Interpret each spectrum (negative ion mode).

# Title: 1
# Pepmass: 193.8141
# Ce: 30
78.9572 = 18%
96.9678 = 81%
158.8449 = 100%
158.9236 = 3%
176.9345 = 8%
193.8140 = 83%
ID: Likely inorganic or metal-containing ion. (p = 0.80). RT = 71 s

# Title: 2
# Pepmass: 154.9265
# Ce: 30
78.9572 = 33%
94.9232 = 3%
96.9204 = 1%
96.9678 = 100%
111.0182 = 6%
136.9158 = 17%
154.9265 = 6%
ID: Likely inorganic or metal-containing ion. (p = 0.80). RT = 67 s

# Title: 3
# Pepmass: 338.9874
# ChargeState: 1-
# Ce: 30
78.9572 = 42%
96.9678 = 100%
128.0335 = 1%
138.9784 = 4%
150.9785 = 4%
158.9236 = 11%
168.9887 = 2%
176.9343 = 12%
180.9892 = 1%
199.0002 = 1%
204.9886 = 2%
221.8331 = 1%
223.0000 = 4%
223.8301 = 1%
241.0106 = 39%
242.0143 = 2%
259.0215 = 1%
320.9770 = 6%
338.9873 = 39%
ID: The ion is C6H13O12P2-. This ion alone may not settle the call. Some main peaks are unassigned, so the spectrum may be mixed. RT = 72 s

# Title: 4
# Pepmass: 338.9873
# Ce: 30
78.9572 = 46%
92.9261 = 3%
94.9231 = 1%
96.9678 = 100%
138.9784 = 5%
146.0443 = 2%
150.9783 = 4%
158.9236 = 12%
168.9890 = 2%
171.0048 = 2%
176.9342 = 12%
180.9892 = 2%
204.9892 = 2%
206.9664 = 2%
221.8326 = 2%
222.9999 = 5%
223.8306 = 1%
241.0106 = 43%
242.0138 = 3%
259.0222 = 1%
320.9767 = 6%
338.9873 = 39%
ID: The ion is C6H13O12P2-. This ion alone may not settle the call. Some main peaks are unassigned, so the spectrum may be mixed. RT = 66 s

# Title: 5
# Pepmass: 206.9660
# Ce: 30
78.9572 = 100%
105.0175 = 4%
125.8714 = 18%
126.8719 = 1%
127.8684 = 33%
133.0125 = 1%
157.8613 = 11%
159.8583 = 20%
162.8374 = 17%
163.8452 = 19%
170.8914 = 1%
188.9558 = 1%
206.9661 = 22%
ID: Likely inorganic or metal-containing ion. (p = 0.80). RT = 72 s

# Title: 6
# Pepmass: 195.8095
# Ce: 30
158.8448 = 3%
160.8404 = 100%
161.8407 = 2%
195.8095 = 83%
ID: Likely inorganic or metal-containing ion. (p = 0.80). RT = 70 s

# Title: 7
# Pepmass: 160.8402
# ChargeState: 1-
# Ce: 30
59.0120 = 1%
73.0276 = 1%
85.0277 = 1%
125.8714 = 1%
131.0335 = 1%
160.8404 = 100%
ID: Likely inorganic or metal-containing ion. This scan alone may not settle the call. (p = 0.78). RT = 70 s

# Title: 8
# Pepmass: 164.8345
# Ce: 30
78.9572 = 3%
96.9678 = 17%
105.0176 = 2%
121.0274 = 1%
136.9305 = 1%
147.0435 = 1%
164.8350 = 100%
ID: Likely inorganic or metal-containing ion. (p = 0.80). RT = 72 s

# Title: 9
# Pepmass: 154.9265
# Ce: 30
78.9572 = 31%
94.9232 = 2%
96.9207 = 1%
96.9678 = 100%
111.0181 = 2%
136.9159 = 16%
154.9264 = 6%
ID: Likely inorganic or metal-containing ion. (p = 0.80). RT = 73 s

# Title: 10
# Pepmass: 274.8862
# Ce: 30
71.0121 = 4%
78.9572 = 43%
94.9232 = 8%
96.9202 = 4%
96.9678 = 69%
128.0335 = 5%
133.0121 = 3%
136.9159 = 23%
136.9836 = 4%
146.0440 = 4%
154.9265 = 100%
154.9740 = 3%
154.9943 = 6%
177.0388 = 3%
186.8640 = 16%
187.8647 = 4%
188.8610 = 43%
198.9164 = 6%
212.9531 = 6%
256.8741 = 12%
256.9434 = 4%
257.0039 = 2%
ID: Likely inorganic or metal-containing ion. (p = 0.80). RT = 68 s

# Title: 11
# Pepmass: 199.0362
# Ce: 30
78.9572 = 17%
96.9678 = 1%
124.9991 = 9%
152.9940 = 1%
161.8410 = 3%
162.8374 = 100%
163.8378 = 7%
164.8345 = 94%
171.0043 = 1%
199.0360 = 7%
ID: Likely inorganic or metal-containing ion. (p = 0.80) The spectrum may be mixed. RT = 69 s

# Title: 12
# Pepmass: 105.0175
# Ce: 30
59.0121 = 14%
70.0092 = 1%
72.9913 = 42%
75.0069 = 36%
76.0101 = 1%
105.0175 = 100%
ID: Losses from the precursor: CH2O to 75.0069, CH4O to 72.9913, CH2O2 to 59.0121. No formula scored well. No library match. RT = 71 s

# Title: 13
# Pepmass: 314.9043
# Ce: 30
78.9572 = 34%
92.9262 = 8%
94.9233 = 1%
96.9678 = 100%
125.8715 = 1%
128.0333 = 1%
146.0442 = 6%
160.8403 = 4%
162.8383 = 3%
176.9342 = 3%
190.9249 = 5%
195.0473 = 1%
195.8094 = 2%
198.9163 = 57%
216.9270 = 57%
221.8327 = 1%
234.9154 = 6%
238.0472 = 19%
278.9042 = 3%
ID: Likely inorganic or metal-containing ion. (p = 0.80). RT = 70 s

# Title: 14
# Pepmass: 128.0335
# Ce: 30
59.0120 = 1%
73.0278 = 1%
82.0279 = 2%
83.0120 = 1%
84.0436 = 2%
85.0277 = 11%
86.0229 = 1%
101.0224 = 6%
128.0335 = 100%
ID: Losses from the precursor: HCN to 101.0224, HNCO to 85.0277, CO2 to 84.0436, CH2O2 to 82.0279. No formula scored well. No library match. RT = 71 s

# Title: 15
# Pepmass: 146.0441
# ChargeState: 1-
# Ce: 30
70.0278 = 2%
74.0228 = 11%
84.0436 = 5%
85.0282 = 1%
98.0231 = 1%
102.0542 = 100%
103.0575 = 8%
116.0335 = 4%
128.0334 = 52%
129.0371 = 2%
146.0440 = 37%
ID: Losses from the precursor: H2O to 128.0334, CO2 to 102.0542. No formula scored well. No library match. RT = 69 s

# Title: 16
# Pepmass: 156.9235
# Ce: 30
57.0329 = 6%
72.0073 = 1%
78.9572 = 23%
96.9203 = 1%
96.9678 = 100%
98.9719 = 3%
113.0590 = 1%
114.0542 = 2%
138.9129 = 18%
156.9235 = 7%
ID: Likely inorganic or metal-containing ion. (p = 0.80). RT = 67 s

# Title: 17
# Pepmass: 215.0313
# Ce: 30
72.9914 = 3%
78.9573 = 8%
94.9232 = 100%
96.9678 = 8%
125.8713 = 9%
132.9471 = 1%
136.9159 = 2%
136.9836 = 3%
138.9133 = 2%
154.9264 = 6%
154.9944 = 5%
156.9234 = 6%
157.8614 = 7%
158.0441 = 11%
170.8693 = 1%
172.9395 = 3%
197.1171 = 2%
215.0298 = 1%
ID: Likely inorganic or metal-containing ion. (p = 0.80). RT = 68 s

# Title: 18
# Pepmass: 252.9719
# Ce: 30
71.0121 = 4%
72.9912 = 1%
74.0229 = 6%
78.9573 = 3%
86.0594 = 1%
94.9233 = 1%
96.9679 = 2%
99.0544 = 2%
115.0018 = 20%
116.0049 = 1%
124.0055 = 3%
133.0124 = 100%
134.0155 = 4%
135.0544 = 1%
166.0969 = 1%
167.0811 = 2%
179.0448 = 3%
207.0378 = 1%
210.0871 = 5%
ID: The ion is C4H7NaO9P-. This ion alone may not settle the call. RT = 70 s

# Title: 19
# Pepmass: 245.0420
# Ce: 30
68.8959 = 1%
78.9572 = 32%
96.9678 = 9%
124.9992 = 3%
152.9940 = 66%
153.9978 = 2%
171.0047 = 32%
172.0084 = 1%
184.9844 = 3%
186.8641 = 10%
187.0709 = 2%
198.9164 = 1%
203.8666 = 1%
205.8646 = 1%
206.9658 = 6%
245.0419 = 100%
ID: Ion formula probably C6H14O8P-. This ion alone may not settle the call. (p = 0.65). RT = 69 s.
Peaks:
  m/z 245.0419 C6H14O8P- precursor
  m/z 184.9844 C3H6O7P-
  m/z 171.0047 C3H8O6P-
  m/z 152.9940 C3H6O5P-
  m/z 124.9992 C2H6O4P-

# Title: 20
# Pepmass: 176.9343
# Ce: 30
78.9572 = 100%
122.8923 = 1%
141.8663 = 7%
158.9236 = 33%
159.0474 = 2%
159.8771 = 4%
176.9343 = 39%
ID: Losses from the precursor: H2O to 158.9236, H3PO4 to 78.9572. No formula scored well. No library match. RT = 68 s

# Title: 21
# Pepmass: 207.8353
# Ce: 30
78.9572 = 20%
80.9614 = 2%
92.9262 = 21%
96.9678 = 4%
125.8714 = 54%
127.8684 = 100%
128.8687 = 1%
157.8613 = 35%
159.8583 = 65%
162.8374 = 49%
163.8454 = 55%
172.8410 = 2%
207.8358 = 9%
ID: Likely inorganic or metal-containing ion. (p = 0.80). RT = 70 s

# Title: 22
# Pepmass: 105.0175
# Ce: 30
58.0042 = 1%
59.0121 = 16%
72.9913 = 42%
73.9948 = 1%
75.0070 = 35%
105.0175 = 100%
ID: Losses from the precursor: CH2O to 75.0070, CH4O to 72.9913, CH2O2 to 59.0121. No formula scored well. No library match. RT = 66 s

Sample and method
Organism: Homo sapiens
Study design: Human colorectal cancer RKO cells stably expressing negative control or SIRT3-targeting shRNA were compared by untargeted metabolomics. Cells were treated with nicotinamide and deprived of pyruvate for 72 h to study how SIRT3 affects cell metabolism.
Time: 72 h pyruvate deprivation
Material: colorectal cancer cells
Treatment: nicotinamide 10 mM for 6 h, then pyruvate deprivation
Method: negative mode, HSS T3 reversed phase
Strain: RKO
Genotype: SIRT3 knockdown (shSIRT3)
Data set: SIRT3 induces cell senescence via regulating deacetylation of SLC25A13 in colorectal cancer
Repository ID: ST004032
